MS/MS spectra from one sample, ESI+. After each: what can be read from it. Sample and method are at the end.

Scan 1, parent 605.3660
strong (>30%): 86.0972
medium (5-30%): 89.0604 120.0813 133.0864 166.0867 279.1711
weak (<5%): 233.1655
Low-mass fragments fit 120.0813 C8H10N+, 89.0604 C4H9O2+, 86.0972 C5H12N+. Candidate ion formulas, none certain: C29H53N2O11+ (score 0.25, explains 90%). tR 623 s.

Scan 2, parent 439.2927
strong (>30%): 147.0443 [C9H7O2+] 206.1179 [C12H16NO2+] 277.1916 [C16H25N2O2+] 294.2178
medium (5-30%): 70.0659 [C4H8N+] 72.0816 [C4H10N+] 183.1497 [C10H19N2O+] 205.1341 [C12H17N2O+] 218.1179 [C13H16NO2+] 223.1443 [C12H19N2O2+] 229.1550 [C11H21N2O3+] 276.2077 [C16H26N3O+] 326.2081 [C16H28N3O4+] 423.2290
weak (<5%): 86.0971 107.0491 211.1446 [C11H19N2O2+] 213.1237
C22H39N4O5+; most likely C22H38N4O5 as [M+H]+. No structure assigned. This scan alone may not settle the call. tR 630 s.

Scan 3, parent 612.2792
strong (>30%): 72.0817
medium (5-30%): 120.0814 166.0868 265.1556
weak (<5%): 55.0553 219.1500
Low-mass fragments fit 120.0814 C8H10N+, 72.0817 C4H10N+. tR 639 s.

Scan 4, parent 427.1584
strong (>30%): 150.0779
medium (5-30%): 70.0661 [C4H8N+] 72.0817 [C4H10N+] 84.0816 [C5H10N+] 86.0972 [C5H12N+] 110.0719 [C5H8N3+] 124.0876 [C6H10N3+] 132.1025 [C6H14NO2+] 197.1293 [C10H17N2O2+] 295.1161 [C11H15N6O4+] 391.2610
weak (<5%): 116.0712 [C5H10NO2+] 118.0869 [C5H12NO2+] 120.0816 169.1342 [C9H17N2O+] 328.2247 373.2495 409.2755
Tentatively CC(O)C(NC(=O)N(C)c1ncnc2c1ncn2C1OC(CO)C(O)C1O)C(=O)O or a related isomer (C16H22N6O8, [M+H]+). Likely class: Purine nucleosides. tR 627 s.
Structure candidates for C16H22N6O8 [M+H]+, most likely first: CC(O)C(NC(=O)N(C)c1ncnc2c1ncn2C1OC(CO)C(O)C1O)C(=O)O: 0.37 | CN(C(=O)NC1OCC(O)C1O)c1ncnc2c1ncn2C1OC(CO)C(O)C1O: 0.04 | CC(O)C(NC(=O)N(C)c1ncnc2c1ncn2C1(CO)OCC(O)C1O)C(=O)O: 0.03 | not listed: 0.56

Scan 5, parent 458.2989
strong (>30%): 86.0972 [C5H12N+] 200.1401 [C9H18N3O2+]
medium (5-30%): 70.0661 [C4H8N+] 72.0817 [C4H10N+] 84.0816 [C5H10N+] 110.0720 [C5H8N3+] 115.0872 [C5H11N2O+] 116.0712 [C5H10NO2+] 122.0719 [C6H8N3+] 137.0602 [C8H9O2+] 155.1184 [C8H15N2O+] 183.1136 [C9H15N2O2+] 228.1350 [C10H18N3O3+] 231.1714 [C11H23N2O3+] 253.1126 281.1077 314.0877 353.1031
C21H40N5O6+; most likely C21H39N5O6 as [M+H]+. No structure assigned. tR 634 s.

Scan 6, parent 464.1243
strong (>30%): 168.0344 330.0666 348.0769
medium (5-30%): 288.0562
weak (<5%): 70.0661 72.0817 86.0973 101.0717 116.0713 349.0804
Not annotated. tR 640 s.

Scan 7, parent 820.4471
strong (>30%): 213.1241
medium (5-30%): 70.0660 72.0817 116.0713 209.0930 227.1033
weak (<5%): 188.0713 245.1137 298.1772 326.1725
Low-mass fragments fit 116.0713 C5H10NO2+, 72.0817 C4H10N+, 70.0660 C4H8N+. tR 641 s.

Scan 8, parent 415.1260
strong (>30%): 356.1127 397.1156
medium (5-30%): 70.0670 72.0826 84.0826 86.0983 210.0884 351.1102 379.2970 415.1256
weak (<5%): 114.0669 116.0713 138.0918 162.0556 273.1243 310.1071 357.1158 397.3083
Precursor loses H2O to 397.1156. Candidate ion formulas, none certain: C20H20FN4O3S+ (score 0.56, explains 66%); C19H19N4O7+ (score 0.44, explains 62%). The first would be C20H19FN4O3S as [M+H]+. Assuming C20H20FN4O3S+: main product ions: 397.1156 C20H18FN4O2S+, 351.1102 C19H16FN4S+, 310.1071 C19H17FNS+, 210.0884 C9H12N3O3+, 116.0713 C5H10NO2+. tR 636 s.

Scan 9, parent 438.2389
strong (>30%): 72.0817 [C4H10N+] 155.1185 [C8H15N2O+] 220.1089 [C11H14N3O2+] 324.1608 [C20H22NO3+] 438.2407 [C25H32N3O4+ (precursor)]
medium (5-30%): 70.0661 [C4H8N+] 84.0817 [C5H10N+] 86.0973 [C5H12N+] 110.0720 [C5H8N3+] 116.0712 [C5H10NO2+] 172.1451 [C8H18N3O+] 235.1562 263.1517 295.1773 350.1400 [C21H20NO4+] 421.2141 [C25H29N2O4+]
weak (<5%): 136.0876 [C7H10N3+] 166.0619 [C7H8N3O2+]
Likely Lunarine, O=C1CCC23C=CC(=O)NCCCCNCCCNC(=O)C=Cc4ccc(c2c4)OC3C1 or a close isomer (C25H31N3O4, [M+H]+). tR 633 s.
Structure candidates for C25H31N3O4 [M+H]+, most likely first: Lunarine, O=C1CCC23C=CC(=O)NCCCCNCCCNC(=O)C=Cc4ccc(c2c4)OC3C1: 0.17 | O=C1CCC23C=CC(=O)NCCCNCCCCNC(=O)C=Cc4ccc(c2c4)OC3C1: 0.03 | not listed: 0.80

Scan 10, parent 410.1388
strong (>30%): 84.0816 [C5H10N+] 236.0381 [C11H10NO3S+]
medium (5-30%): 101.1080 [C5H13N2+] 128.0711 [C6H10NO2+] 238.0538 [C11H12NO3S+] 347.1070 [C17H19N2O4S+] 392.1292 [C18H22N3O5S+] 410.1394 [C18H24N3O6S+ (precursor)]
weak (<5%): 60.0818 86.0972 129.1028 [C6H13N2O+] 260.1080 264.0334 265.0650 281.0601 [C12H13N2O4S+] 282.0439 374.1184
C18H24N3O6S+; most likely C18H23N3O6S as [M+H]+. No structure assigned. Likely class: Carboxylic acids and derivatives. tR 639 s.

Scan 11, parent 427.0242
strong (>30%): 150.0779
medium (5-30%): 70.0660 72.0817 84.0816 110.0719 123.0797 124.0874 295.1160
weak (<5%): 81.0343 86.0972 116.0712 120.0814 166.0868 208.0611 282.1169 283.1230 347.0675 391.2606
Low-mass fragments fit 124.0874 C6H10N3+, 110.0719 C5H8N3+, 84.0816 C5H10N+, 72.0817 C4H10N+, 70.0660 C4H8N+. tR 625 s.

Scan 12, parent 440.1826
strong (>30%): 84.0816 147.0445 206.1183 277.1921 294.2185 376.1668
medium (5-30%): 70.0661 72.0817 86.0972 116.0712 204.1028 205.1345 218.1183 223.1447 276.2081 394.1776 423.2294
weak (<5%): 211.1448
Precursor loses CH2O2 to 394.1776, CH2O2 + H2O to 376.1668. Low-mass fragments fit 116.0712 C5H10NO2+, 86.0972 C5H12N+, 84.0816 C5H10N+, 72.0817 C4H10N+, 70.0661 C4H8N+. tR 642 s.

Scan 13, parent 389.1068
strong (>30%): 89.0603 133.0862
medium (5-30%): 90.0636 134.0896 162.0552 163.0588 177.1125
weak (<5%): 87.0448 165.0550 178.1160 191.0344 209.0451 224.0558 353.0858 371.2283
C19H18NO8+; most likely C19H17NO8 as [M+H]+. No structure assigned. What was isolated is the M+1 isotope of that ion. tR 638 s.

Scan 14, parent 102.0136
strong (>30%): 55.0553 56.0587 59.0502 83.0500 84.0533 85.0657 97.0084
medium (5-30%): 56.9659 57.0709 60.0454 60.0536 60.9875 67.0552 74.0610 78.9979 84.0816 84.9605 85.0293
Not annotated. tR 633 s.

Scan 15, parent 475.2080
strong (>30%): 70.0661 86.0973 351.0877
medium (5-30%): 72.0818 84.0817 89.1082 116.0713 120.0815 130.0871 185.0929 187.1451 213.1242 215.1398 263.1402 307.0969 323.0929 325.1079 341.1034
Low-mass fragments fit 130.0871 C6H12NO2+, 120.0815 C8H10N+, 116.0713 C5H10NO2+, 89.1082 C4H13N2+, 86.0973 C5H12N+, 84.0817 C5H10N+, 72.0818 C4H10N+, 70.0661 C4H8N+. tR 633 s.

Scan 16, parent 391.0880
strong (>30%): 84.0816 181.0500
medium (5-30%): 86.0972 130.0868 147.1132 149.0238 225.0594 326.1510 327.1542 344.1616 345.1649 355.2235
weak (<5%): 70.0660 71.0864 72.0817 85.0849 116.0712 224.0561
Low-mass fragments fit 147.1132 C6H15N2O2+, 86.0972 C5H12N+, 84.0816 C5H10N+. tR 625 s.

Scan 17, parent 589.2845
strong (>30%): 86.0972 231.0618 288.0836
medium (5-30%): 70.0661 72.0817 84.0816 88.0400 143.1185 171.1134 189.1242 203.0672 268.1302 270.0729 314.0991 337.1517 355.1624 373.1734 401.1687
Low-mass fragments fit 88.0400 C3H6NO2+, 86.0972 C5H12N+, 84.0816 C5H10N+, 72.0817 C4H10N+, 70.0661 C4H8N+. tR 631 s.

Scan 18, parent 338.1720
strong (>30%): 70.0661 [C4H8N+] 84.0816 [C5H10N+] 116.0713 [C5H10NO2+] 134.0970 [C9H12N+] 320.1924
medium (5-30%): 72.0818 [C4H10N+] 86.0973 [C5H12N+] 110.0719 [C5H8N3+] 120.0815 [C8H10N+] 128.0713 [C6H10NO2+] 130.0870 [C6H12NO2+] 140.0348 [C6H6NO3+] 156.0773 [C6H10N3O2+] 166.0868 [C9H12NO2+] 241.1193 [C11H17N2O4+] 292.1982 302.1767 320.1142
C16H24N3O5+; most likely C16H23N3O5 as [M+H]+. No structure assigned. tR 636 s.

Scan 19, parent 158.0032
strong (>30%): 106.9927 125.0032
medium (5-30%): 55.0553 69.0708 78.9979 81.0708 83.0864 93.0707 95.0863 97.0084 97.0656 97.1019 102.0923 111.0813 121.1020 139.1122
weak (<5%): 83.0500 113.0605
No confident match or formula. tR 630 s.

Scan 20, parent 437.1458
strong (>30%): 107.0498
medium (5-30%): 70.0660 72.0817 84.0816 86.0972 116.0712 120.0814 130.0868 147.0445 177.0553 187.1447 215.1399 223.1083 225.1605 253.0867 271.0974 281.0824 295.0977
Low-mass fragments fit 120.0814 C8H10N+, 116.0712 C5H10NO2+, 107.0498 C7H7O+, 86.0972 C5H12N+, 84.0816 C5H10N+, 72.0817 C4H10N+, 70.0660 C4H8N+. tR 636 s.

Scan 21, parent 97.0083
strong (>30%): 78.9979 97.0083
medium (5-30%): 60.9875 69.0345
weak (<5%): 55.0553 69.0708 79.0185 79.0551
Precursor loses H2O to 78.9979, 2 H2O to 60.9875. tR 636 s.

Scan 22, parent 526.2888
strong (>30%): 70.0661 [C4H8N+] 217.1191 [C9H17N2O4+] 314.1722 [C14H24N3O5+]
medium (5-30%): 72.0817 [C4H10N+] 84.0816 [C5H10N+] 86.0972 [C5H12N+] 110.0720 [C5H8N3+] 116.0711 [C5H10NO2+] 124.0876 [C6H10N3+] 126.0556 [C6H8NO2+] 195.1138 [C10H15N2O2+] 213.1243 [C10H17N2O3+] 249.0879 [C12H13N2O4+]
weak (<5%): 123.0798 156.0772 [C6H10N3O2+] 197.1292 [C10H17N2O2+] 334.1777 [C17H24N3O4+] 351.2048
Ion formula probably C24H40N5O8+. tR 636 s.

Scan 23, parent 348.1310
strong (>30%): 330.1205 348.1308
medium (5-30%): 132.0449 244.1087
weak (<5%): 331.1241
Precursor loses H2O to 330.1205. tR 637 s.

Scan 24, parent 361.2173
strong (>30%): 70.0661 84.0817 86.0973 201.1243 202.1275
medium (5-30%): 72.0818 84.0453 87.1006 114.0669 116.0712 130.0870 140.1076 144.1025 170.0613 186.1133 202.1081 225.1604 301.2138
Low-mass fragments fit 130.0870 C6H12NO2+, 116.0712 C5H10NO2+, 114.0669 C4H8N3O+, 86.0973 C5H12N+, 84.0817 C5H10N+, 84.0453 C4H6NO+, 72.0818 C4H10N+, 70.0661 C4H8N+. Candidate ion formulas, none certain: C17H33N2O4S+ (score 0.10, explains 89%). tR 634 s.

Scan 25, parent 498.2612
strong (>30%): 70.0661 [C4H8N+] 72.0817 [C4H10N+] 84.0816 [C5H10N+] 155.1184 [C8H15N2O+] 172.1451 [C8H18N3O+] 213.1242 [C10H17N2O3+] 384.1819 [C22H26NO5+] 410.1613 [C23H24NO6+] 481.2354 [C27H33N2O6+]
medium (5-30%): 86.0973 [C5H12N+] 110.0720 [C5H8N3+] 116.0713 [C5H10NO2+] 130.0868 [C6H12NO2+] 156.0773 [C6H10N3O2+] 203.0203 353.1032 [C20H17O6+] 452.2777 480.2664
Ion formula probably C27H36N3O6+. tR 631 s.

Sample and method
Species: Mus musculus
Instrument: Q-Exactive
Study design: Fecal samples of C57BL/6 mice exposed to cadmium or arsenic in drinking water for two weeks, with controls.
Sample metadata: method: nanoLC Q-Exactive positive DDA; medium: drinking water; material: feces; time: 2 weeks exposure; strain: C57BL/6
Data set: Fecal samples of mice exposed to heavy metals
